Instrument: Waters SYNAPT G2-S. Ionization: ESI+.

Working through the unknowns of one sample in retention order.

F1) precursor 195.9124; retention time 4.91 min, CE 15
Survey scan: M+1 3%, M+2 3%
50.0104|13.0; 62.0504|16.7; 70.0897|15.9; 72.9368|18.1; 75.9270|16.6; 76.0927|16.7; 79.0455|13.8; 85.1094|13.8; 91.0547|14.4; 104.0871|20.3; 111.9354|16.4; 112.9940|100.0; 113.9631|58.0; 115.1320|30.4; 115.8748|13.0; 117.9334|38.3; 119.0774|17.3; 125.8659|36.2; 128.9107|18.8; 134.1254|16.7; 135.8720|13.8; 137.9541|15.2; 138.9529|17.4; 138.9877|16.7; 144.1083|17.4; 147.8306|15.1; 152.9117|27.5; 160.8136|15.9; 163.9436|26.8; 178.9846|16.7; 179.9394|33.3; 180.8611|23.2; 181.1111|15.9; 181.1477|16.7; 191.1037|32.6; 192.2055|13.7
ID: Likely inorganic or metal-containing ion. This scan alone may not settle the call.

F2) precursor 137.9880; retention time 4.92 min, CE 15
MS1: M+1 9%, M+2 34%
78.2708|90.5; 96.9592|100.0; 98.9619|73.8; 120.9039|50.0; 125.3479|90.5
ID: Likely inorganic or metal-containing ion.

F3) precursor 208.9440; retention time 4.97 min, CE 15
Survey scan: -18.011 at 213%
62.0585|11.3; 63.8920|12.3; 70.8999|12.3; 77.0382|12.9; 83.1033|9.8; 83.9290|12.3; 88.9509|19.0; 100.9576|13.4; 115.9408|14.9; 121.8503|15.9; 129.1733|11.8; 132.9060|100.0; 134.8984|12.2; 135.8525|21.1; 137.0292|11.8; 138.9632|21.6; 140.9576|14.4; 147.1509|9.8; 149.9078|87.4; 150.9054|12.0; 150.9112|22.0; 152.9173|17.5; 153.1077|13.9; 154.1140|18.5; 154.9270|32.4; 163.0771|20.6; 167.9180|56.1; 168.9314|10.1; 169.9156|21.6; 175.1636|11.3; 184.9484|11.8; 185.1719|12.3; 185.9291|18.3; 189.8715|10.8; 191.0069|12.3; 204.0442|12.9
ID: Likely inorganic or metal-containing ion. This scan alone may not settle the call.
